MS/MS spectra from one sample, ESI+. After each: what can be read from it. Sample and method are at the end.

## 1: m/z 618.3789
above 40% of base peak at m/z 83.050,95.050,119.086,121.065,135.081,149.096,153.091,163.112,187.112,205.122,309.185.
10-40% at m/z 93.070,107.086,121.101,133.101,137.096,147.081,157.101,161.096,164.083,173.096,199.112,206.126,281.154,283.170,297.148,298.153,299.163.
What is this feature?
Fragments with one fitting formula: 163.112 C11H15O+, 157.101 C12H13+, 137.096 C9H13O+, 121.065 C8H9O+, 119.086 C9H11+, 107.086 C8H11+, 95.050 C6H7O+, 93.070 C7H9+, 83.050 C5H7O+. Observed at 578 s.

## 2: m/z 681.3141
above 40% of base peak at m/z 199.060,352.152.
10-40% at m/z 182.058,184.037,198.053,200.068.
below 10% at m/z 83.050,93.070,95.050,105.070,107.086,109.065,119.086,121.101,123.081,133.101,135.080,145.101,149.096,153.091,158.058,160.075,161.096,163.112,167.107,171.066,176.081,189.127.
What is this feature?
Fragments with one fitting formula: 171.066 C8H11O4+, 95.050 C6H7O+. Observed at 494 s.

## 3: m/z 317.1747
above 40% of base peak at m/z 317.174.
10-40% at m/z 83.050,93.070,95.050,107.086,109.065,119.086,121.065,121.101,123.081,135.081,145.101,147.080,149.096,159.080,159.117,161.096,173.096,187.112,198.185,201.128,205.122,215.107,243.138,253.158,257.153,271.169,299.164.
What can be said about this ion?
Ion formula C19H25O4+; adduct and structure open. Observed at 419 s.
Annotated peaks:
  317.174 C19H25O4+ precursor
  299.164 C19H23O3+ loss of H2O
  271.169 C18H23O2+ loss of CH2O2
  257.153 C17H21O2+ loss of C2H4O2
  253.158 C18H21O+ loss of CH2O2 + H2O
  243.138 C16H19O2+ loss of C3H6O2
  215.107 C14H15O2+ loss of C5H10O2
  205.122 C13H17O2+ loss of C6H8O2
  201.128 C14H17O+ loss of C5H8O3
  187.112 C13H15O+ loss of C6H10O3
  173.096 C12H13O+ loss of C7H12O3
  161.096 C11H13O+ loss of C8H12O3
  159.117 C12H15+ loss of C7H10O4
  159.080 C11H11O+ loss of C8H14O3
  147.080 C10H11O+ loss of C9H14O3
  121.065 C8H9O+ loss of C11H16O3
  119.086 C9H11+ loss of C10H14O4
  109.065 C7H9O+
  107.086 C8H11+
  95.050 C6H7O+
  93.070 C7H9+
  83.050 C5H7O+

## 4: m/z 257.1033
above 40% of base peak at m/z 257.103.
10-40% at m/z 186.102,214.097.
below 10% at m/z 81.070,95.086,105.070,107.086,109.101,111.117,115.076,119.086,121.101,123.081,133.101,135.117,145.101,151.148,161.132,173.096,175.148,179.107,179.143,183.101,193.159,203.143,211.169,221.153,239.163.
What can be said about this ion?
Likely formula C13H12N4O2 ([M+H]+, ion C13H13N4O2+). Observed at 423 s.

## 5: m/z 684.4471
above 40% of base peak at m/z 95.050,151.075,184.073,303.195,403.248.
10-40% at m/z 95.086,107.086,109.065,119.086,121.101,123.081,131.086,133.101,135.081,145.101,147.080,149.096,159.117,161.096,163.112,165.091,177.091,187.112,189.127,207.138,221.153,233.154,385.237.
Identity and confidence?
Ranked ion formulas (unconfirmed): C40H62NO8+ 0.72. If C40H62NO8+: main product ions: 403.248 C24H35O5+, 385.237 C24H33O4+, 303.195 C19H27O3+, 233.154 C15H21O2+, 221.153 C14H21O2+, 207.138 C13H19O2+, 189.127 C13H17O+, 187.112 C13H15O+, 177.091 C11H13O2+, 165.091 C10H13O2+, 163.112 C11H15O+, 161.096 C11H13O+, 159.117 C12H15+, 151.075 C9H11O2+, 147.080 C10H11O+, 131.086 C10H11+, 119.086 C9H11+, 109.065 C7H9O+, 107.086 C8H11+, 95.086 C7H11+, 95.050 C6H7O+. Observed at 541 s.

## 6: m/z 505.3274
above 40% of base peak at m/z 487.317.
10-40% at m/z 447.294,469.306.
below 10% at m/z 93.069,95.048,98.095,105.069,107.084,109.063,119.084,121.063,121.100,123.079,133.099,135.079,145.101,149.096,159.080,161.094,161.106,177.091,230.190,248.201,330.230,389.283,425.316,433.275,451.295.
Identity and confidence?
Likely formula C28H44N2O6 ([M+H]+, ion C28H45N2O6+). Observed at 445 s.
Annotated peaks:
  487.317 C28H43N2O5+ loss of H2O
  469.306 C28H41N2O4+ loss of 2 H2O
  425.316 C27H41N2O2+ loss of CH4O4
  177.091 C11H13O2+

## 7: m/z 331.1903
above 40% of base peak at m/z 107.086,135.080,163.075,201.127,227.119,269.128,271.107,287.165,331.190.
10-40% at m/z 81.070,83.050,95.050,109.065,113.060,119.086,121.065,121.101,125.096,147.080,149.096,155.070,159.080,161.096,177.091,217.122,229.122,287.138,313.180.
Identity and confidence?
Ion formula C20H27O4+; adduct and structure open. Observed at 439 s.
Annotated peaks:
  331.190 C20H27O4+ precursor
  313.180 C20H25O3+ loss of H2O
  287.165 C18H23O3+ loss of C2H4O
  229.122 C15H17O2+ loss of C5H10O2
  217.122 C14H17O2+ loss of C6H10O2
  201.127 C14H17O+ loss of C6H10O3
  177.091 C11H13O2+ loss of C9H14O2
  163.075 C10H11O2+ loss of C10H16O2
  161.096 C11H13O+ loss of C9H14O3
  159.080 C11H11O+ loss of C9H16O3
  155.070 C8H11O3+ loss of C12H16O
  147.080 C10H11O+ loss of C10H16O3
  125.096 C8H13O+
  121.065 C8H9O+
  119.086 C9H11+
  113.060 C6H9O2+
  109.065 C7H9O+
  107.086 C8H11+
  95.050 C6H7O+
  83.050 C5H7O+
  81.070 C6H9+

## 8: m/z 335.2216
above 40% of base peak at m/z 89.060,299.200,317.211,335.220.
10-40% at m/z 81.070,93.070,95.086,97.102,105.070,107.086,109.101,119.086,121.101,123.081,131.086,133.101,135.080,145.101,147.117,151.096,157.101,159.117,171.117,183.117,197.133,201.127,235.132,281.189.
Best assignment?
Likely formula C20H30O4 ([M+H]+, ion C20H31O4+). Observed at 552 s.
Annotated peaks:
  335.220 C20H31O4+ precursor
  317.211 C20H29O3+ loss of H2O
  299.200 C20H27O2+ loss of 2 H2O
  281.189 C20H25O+ loss of 3 H2O
  201.127 C14H17O+ loss of C6H14O3
  183.117 C14H15+ loss of C6H16O4
  171.117 C13H15+ loss of C7H16O4
  159.117 C12H15+ loss of C8H16O4
  157.101 C12H13+ loss of C8H18O4
  151.096 C6H15O4+ loss of C14H16
  147.117 C11H15+ loss of C9H16O4
  131.086 C10H11+
  119.086 C9H11+
  109.101 C8H13+
  107.086 C8H11+
  105.070 C8H9+
  97.102 C7H13+
  95.086 C7H11+
  93.070 C7H9+
  81.070 C6H9+

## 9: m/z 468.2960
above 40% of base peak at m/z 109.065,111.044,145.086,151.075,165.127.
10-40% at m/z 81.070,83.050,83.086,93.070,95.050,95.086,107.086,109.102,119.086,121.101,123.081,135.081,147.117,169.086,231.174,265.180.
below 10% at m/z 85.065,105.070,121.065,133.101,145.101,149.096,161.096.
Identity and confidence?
Tentative composition C25H42NO7+. Observed at 533 s.
Annotated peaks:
  265.180 C16H25O3+
  231.174 C16H23O+
  169.086 C9H13O3+
  165.127 C11H17O+
  161.096 C11H13O+
  151.075 C9H11O2+
  147.117 C11H15+
  121.065 C8H9O+
  119.086 C9H11+
  111.044 C6H7O2+
  109.102 C8H13+
  109.065 C7H9O+
  107.086 C8H11+
  105.070 C8H9+
  95.086 C7H11+
  95.050 C6H7O+
  93.070 C7H9+
  85.065 C5H9O+
  83.086 C6H11+
  83.050 C5H7O+
  81.070 C6H9+

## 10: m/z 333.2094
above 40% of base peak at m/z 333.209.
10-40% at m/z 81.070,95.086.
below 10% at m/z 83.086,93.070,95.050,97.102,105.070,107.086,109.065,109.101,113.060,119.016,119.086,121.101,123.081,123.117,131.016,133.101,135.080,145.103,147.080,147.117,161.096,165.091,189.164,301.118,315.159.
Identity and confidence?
Ranked ion formulas (unconfirmed): C17H33O4S+ 0.88; C20H30ClN2+ 0.11. Top candidate: [M+H]+ of C17H32O4S. If C17H33O4S+: assigned ions: 189.164 C14H21+, 165.091 C10H13O2+, 161.096 C11H13O+, 147.117 C11H15+, 147.080 C10H11O+, 131.016 C5H7O2S+, 123.117 C9H15+, 119.086 C9H11+, 119.016 C4H7O2S+, 113.060 C6H9O2+, 109.101 C8H13+, 109.065 C7H9O+, 107.086 C8H11+, 105.070 C8H9+, 97.102 C7H13+, 95.086 C7H11+, 95.050 C6H7O+, 93.070 C7H9+, 83.086 C6H11+, 81.070 C6H9+. Observed at 378 s.

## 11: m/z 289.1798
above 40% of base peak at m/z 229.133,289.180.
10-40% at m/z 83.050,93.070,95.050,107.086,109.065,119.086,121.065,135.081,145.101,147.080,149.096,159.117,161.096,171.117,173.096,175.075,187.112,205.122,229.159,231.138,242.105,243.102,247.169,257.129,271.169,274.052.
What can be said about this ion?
Ion formula C18H25O3+; adduct and structure open. Observed at 417 s.
Annotated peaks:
  289.180 C18H25O3+ precursor
  271.169 C18H23O2+ loss of H2O
  247.169 C16H23O2+ loss of C2H2O
  231.138 C15H19O2+ loss of C3H6O
  229.159 C16H21O+ loss of C2H4O2
  205.122 C13H17O2+ loss of C5H8O
  187.112 C13H15O+ loss of C5H10O2
  175.075 C11H11O2+ loss of C7H14O
  173.096 C12H13O+ loss of C6H12O2
  171.117 C13H15+ loss of C5H10O3
  161.096 C11H13O+ loss of C7H12O2
  159.117 C12H15+ loss of C6H10O3
  147.080 C10H11O+ loss of C8H14O2
  121.065 C8H9O+ loss of C10H16O2
  119.086 C9H11+ loss of C9H14O3
  109.065 C7H9O+ loss of C11H16O2
  107.086 C8H11+ loss of C10H14O3
  95.050 C6H7O+ loss of C12H18O2
  93.070 C7H9+ loss of C11H16O3
  83.050 C5H7O+

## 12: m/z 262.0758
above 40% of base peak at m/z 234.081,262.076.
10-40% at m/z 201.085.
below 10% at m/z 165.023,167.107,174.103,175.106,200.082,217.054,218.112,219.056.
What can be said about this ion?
Tentative composition C11H12N5OS+. Observed at 376 s.
Annotated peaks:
  262.076 C11H12N5OS+ precursor
  234.081 C10H12N5S+ loss of CO
  217.054 C10H9N4S+ loss of CH3NO
  174.103 C10H12N3+ loss of CN2OS

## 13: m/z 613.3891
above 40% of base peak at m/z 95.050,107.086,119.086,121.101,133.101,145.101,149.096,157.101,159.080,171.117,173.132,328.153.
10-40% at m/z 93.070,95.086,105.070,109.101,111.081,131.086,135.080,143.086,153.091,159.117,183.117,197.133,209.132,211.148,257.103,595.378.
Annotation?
Likely formula C40H52O5 ([M+H]+, ion C40H53O5+). Observed at 585 s.
Annotated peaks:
  595.378 C40H51O4+ loss of H2O
  211.148 C16H19+
  209.132 C16H17+
  197.133 C15H17+
  183.117 C14H15+
  173.132 C13H17+
  171.117 C13H15+
  159.117 C12H15+
  159.080 C11H11O+
  157.101 C12H13+
  153.091 C9H13O2+
  143.086 C11H11+
  131.086 C10H11+
  119.086 C9H11+
  111.081 C7H11O+
  109.101 C8H13+
  107.086 C8H11+
  105.070 C8H9+
  95.086 C7H11+
  95.050 C6H7O+
  93.070 C7H9+

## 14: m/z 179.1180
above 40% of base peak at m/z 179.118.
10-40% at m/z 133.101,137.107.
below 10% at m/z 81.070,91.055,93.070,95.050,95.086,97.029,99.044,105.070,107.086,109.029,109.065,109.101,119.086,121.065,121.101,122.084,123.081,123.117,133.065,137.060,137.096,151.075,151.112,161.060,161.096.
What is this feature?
Ion formula C10H15N2O+; adduct and structure open. Observed at 400 s.
Annotated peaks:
  179.118 C10H15N2O+ precursor
  137.107 C8H13N2+ loss of C2H2O
  137.096 C9H13O+ loss of CH2N2
  133.065 C9H9O+ loss of CH6N2
  123.117 C9H15+ loss of CN2O
  121.065 C8H9O+ loss of C2H6N2
  119.086 C9H11+ loss of CH4N2O
  109.101 C8H13+ loss of C2H2N2O
  109.065 C7H9O+ loss of C3H6N2
  107.086 C8H11+ loss of C2H4N2O
  105.070 C8H9+ loss of C2H6N2O
  95.086 C7H11+ loss of C3H4N2O
  95.050 C6H7O+ loss of C4H8N2
  93.070 C7H9+ loss of C3H6N2O
  91.055 C7H7+ loss of C3H8N2O
  81.070 C6H9+ loss of C4H6N2O

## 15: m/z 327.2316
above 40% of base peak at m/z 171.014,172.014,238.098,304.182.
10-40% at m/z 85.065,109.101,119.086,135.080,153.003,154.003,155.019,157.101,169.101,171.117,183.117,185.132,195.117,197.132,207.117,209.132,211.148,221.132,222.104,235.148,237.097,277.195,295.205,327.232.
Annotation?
Mass differences fit CH4O to 295.205. Fragments with one fitting formula: 171.117 C13H15+, 169.101 C13H13+, 157.101 C12H13+, 119.086 C9H11+, 109.101 C8H13+, 85.065 C5H9O+. Observed at 636 s.

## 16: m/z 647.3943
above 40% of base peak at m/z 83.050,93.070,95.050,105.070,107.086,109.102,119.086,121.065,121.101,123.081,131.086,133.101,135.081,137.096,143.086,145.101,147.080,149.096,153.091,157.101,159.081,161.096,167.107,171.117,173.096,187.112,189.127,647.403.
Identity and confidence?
Tentative composition C40H55O7+. Observed at 548 s.
Annotated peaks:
  189.127 C13H17O+
  187.112 C13H15O+
  173.096 C12H13O+
  171.117 C13H15+
  167.107 C10H15O2+
  161.096 C11H13O+
  159.081 C11H11O+
  157.101 C12H13+
  153.091 C9H13O2+
  147.080 C10H11O+
  143.086 C11H11+
  137.096 C9H13O+
  131.086 C10H11+
  121.065 C8H9O+
  119.086 C9H11+
  109.102 C8H13+
  107.086 C8H11+
  105.070 C8H9+
  95.050 C6H7O+
  93.070 C7H9+
  83.050 C5H7O+

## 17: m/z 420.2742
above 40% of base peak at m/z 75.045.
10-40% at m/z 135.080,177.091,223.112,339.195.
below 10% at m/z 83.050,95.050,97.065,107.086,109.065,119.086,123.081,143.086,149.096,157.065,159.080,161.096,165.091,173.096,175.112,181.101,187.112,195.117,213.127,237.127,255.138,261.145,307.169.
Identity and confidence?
Likely formula C24H34O5 ([M+NH4]+, ion C24H38NO5+). Observed at 585 s.
Annotated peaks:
  339.195 C22H27O3+ loss of C2H11NO2
  307.169 C21H23O2+ loss of C3H15NO3
  223.112 C16H15O+ loss of C8H23NO4
  213.127 C15H17O+
  195.117 C15H15+
  187.112 C13H15O+
  181.101 C14H13+
  177.091 C11H13O2+
  175.112 C12H15O+
  173.096 C12H13O+
  165.091 C10H13O2+
  161.096 C11H13O+
  159.080 C11H11O+
  157.065 C11H9O+
  143.086 C11H11+
  119.086 C9H11+
  109.065 C7H9O+
  107.086 C8H11+
  97.065 C6H9O+
  95.050 C6H7O+
  83.050 C5H7O+
  75.045 C3H7O2+

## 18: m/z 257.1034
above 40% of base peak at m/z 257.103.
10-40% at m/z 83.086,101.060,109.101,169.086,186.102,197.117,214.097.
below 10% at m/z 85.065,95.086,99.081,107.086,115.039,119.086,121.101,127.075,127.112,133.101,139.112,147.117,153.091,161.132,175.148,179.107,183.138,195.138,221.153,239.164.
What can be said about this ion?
Ion formula C13H13N4O2+; adduct and structure open. Possibly formed in the source. Observed at 372 s.

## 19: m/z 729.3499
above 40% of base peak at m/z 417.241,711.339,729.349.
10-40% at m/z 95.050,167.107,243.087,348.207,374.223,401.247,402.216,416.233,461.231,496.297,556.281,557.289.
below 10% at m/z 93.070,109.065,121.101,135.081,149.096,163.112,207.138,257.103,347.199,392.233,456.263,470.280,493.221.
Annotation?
Ranked ion formulas (unconfirmed): C40H49N4O9+ 0.30. Mass differences fit H2O to 711.339. Fragments with one fitting formula: 167.107 C10H15O2+, 163.112 C11H15O+, 109.065 C7H9O+, 95.050 C6H7O+, 93.070 C7H9+. Observed at 374 s.

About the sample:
Source given for the study: Bacillariophyta
MS platform: Q Exactive
Preparation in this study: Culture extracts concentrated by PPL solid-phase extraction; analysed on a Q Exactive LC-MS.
Run details: extract: PPL solid-phase extraction
Study: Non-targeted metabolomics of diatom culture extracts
